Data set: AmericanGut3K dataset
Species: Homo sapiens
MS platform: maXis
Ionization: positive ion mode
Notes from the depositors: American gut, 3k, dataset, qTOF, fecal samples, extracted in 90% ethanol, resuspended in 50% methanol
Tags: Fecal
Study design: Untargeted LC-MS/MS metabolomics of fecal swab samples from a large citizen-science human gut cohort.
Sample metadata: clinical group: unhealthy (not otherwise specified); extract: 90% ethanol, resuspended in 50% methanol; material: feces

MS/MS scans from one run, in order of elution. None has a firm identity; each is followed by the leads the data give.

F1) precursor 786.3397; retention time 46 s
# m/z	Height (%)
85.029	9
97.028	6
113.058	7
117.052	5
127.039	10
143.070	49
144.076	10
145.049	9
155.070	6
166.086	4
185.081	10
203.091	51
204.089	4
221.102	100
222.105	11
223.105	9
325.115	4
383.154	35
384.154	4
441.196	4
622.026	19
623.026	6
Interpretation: Small ions: 155.070 C8H11O3+, 143.070 C7H11O3+, 127.039 C6H7O3+. No confident formula. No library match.

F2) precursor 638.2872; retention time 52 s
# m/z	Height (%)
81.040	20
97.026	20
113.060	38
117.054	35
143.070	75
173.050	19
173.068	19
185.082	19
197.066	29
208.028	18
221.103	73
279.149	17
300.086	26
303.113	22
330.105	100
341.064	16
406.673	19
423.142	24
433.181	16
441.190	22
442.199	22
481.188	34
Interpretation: Small ions: 143.070 C7H11O3+, 117.054 C5H9O3+, 113.060 C6H9O2+. No confident formula. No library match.

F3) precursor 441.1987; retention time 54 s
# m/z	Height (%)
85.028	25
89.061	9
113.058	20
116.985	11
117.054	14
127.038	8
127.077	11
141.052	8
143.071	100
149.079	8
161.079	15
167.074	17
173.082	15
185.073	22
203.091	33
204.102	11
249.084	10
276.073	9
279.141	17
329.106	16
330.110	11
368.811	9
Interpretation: Small ions: 117.054 C5H9O3+, 85.028 C4H5O2+. No confident formula. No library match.

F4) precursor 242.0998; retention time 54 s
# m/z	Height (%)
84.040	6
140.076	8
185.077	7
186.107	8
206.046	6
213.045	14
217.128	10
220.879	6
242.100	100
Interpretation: Composition C9H17NNaO5+; not identified further. A better scan would help confirm this.

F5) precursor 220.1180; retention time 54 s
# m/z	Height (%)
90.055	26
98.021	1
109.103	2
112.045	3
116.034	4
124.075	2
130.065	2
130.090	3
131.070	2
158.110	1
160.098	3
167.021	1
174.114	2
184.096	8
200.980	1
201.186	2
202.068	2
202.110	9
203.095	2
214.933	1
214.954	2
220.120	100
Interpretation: Precursor loses 2 H2O to 184.096. Small ions: 131.070 C6H11O3+, 116.034 C4H6NO3+, 90.055 C3H8NO2+. No confident formula. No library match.

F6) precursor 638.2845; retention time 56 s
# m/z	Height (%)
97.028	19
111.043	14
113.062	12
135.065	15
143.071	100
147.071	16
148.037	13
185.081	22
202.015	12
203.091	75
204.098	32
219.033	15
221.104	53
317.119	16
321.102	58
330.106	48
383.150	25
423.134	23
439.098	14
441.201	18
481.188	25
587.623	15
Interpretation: Small ions: 135.065 C5H11O4+. No confident formula. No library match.

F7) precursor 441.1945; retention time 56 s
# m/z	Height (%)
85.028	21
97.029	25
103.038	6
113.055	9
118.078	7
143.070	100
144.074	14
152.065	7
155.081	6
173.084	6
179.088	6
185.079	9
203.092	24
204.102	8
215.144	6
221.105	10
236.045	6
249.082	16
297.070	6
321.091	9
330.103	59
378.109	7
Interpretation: Small ions: 155.081 C7H11N2O2+, 143.070 C7H11O3+, 97.029 C5H5O2+, 85.028 C4H5O2+. No confident formula. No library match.

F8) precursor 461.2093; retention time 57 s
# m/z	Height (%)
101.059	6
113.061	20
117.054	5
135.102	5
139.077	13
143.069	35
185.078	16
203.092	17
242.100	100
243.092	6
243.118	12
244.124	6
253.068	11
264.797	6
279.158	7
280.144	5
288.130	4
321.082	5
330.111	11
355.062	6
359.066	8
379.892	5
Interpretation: Best ion formula, uncertain: C18H34N2NaO10+. A better scan would help confirm this. (p = 0.72).
Peaks:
101.059: C5H9O2+
113.061: C6H9O2+
117.054: C5H9O3+
135.102: C6H15O3+
143.069: C7H11O3+
185.078: C7H14NaO4+
203.092: C9H15O5+
242.100: C9H17NNaO5+
243.092: C17H11N2+
243.118: C7H19N2O7+
253.068: C10H14NaO6+
279.158: C16H23O4+
321.082: C12H17O10+

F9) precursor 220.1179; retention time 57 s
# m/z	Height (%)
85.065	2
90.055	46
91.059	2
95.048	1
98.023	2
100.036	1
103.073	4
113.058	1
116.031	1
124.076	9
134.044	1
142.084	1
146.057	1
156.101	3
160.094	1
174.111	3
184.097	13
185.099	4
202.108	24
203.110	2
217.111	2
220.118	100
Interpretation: Likely pantothenic acid, CC(C)(CO)C(O)C(=O)NCCC(=O)O (C9H17NO5, [M+H]+). (p = 0.82).
Peaks:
85.065: C5H9O+
90.055: C3H8NO2+
98.023: C4H4NO2+
124.076: C7H10NO+ loss of C2H8O4
156.101: C8H14NO2+ loss of CH2O2 + H2O
174.111: C8H16NO3+ loss of CH2O2
184.097: C9H14NO3+ loss of 2 H2O
220.118: precursor
Possible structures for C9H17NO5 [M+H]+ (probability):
pantothenic acid, CC(C)(CO)C(O)C(=O)NCCC(=O)O: 0.82
other: 0.18

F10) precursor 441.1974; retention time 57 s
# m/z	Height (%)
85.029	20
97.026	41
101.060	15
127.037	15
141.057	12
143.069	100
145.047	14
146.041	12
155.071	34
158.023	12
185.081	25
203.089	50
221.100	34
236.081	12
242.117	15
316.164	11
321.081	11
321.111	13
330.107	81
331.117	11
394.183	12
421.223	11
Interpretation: Small ions: 155.071 C8H11O3+, 101.060 C5H9O2+, 85.029 C4H5O2+. Tentative formulas, best first: C19H29N4O8+, score 0.12. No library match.

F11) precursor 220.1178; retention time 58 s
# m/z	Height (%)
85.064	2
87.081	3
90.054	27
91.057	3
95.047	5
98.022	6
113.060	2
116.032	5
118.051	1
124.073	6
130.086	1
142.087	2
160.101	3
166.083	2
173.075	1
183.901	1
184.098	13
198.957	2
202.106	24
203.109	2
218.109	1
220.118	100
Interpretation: Likely pantothenic acid, CC(C)(CO)C(O)C(=O)NCCC(=O)O (C9H17NO5, [M+H]+). Class: Organooxygen compounds. A better scan would help confirm this. (p = 0.87).
Peaks:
85.064: C5H9O+
90.054: C3H8NO2+
113.060: C6H9O2+
130.086: C6H12NO2+ loss of C3H6O3
142.087: C7H12NO2+ loss of C2H6O3
202.106: C9H16NO4+ loss of H2O
220.118: precursor
Possible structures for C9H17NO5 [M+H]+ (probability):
pantothenic acid, CC(C)(CO)C(O)C(=O)NCCC(=O)O: 0.87
other: 0.13

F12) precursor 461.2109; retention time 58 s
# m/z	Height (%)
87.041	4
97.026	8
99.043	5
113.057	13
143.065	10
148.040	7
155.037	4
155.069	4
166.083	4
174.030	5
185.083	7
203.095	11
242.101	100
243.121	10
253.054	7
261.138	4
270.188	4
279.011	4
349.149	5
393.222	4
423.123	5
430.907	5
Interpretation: Best ion formula, uncertain: C18H34N2NaO10+. A better scan would help confirm this. (p = 0.88).
Peaks:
97.026: C3H6NaO2+
113.057: C4H10NaO2+
148.040: C8H6NO2+
166.083: C7H13NNaO2+
242.101: C9H17NNaO5+
243.121: C10H20NaO5+
253.054: C8H13O9+
349.149: C15H25O9+
393.222: C17H33N2O8+ loss of CHNaO2

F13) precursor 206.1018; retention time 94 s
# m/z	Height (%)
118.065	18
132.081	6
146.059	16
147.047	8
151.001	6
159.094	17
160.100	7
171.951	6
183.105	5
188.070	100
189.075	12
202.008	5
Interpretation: No confident formula. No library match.

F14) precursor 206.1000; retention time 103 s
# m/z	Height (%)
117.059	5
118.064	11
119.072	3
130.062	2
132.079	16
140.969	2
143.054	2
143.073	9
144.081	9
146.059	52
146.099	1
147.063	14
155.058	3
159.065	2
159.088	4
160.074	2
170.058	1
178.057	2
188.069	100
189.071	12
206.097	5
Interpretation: Best ion formula, uncertain: C11H13N2O2+. What was isolated is the M+1 isotope of that ion.

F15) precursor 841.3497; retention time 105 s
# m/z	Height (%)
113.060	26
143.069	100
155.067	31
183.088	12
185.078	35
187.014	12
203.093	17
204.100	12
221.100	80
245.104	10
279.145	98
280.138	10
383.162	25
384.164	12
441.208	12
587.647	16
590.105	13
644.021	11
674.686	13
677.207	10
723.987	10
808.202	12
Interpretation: Small ions: 113.060 C6H9O2+. No confident formula. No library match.

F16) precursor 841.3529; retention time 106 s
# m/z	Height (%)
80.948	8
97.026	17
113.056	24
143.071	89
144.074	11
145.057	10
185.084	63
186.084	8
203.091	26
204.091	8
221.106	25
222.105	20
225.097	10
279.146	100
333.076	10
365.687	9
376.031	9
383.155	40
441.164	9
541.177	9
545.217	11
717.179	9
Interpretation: Best ion formula, uncertain: C33H61O24+. A better scan would help confirm this.

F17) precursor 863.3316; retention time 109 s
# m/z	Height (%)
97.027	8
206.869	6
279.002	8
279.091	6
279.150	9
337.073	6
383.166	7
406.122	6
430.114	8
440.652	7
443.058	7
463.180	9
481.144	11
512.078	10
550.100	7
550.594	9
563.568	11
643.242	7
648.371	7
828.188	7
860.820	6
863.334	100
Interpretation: Best ion formula, uncertain: C33H60NaO24+. This ion alone may not settle the call.

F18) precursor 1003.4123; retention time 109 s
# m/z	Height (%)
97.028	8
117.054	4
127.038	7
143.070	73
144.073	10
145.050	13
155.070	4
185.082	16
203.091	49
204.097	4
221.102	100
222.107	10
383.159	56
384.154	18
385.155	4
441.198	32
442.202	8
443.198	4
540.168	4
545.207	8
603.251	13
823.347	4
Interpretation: Small ions: 143.070 C7H11O3+, 97.028 C5H5O2+. No confident formula. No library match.

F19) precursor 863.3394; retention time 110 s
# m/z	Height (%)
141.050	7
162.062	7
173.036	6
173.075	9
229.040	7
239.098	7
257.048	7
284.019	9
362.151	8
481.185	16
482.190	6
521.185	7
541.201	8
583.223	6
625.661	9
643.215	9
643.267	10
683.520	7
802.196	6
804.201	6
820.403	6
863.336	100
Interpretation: Best ion formula, uncertain: C33H60NaO24+. This ion alone may not settle the call.

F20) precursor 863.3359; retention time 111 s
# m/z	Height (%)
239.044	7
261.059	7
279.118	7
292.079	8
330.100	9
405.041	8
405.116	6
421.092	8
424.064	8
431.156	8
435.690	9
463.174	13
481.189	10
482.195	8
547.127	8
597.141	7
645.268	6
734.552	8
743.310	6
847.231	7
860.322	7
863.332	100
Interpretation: Likely formula C33H60O24 ([M+Na]+, ion C33H60NaO24+). This ion alone may not settle the call. (p = 0.72).
Peaks:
261.059: C10H13O8+
292.079: C11H16O9+•
421.092: C23H17O8+
424.064: C18H16O12+•
431.156: C19H27O11+
463.174: C27H27O7+
863.332: precursor

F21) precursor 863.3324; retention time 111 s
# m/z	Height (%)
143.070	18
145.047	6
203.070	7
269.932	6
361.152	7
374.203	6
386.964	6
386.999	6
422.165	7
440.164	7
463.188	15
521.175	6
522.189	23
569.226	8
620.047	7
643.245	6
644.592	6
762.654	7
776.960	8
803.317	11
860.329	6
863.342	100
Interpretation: Best ion formula, uncertain: C33H60NaO24+. This ion alone may not settle the call. (p = 0.64).
Peaks:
143.070: C7H11O3+
145.047: C4H10NaO4+
203.070: C12H11O3+
374.203: C29H26+•
386.964: C7H8NaO17+
569.226: C20H41O18+
643.245: C26H43O18+
863.342: precursor

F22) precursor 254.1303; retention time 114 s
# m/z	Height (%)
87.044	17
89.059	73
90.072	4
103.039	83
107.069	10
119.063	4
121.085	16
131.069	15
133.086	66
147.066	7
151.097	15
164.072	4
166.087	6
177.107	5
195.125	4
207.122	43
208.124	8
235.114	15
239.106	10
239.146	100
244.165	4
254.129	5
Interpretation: No confident formula. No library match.
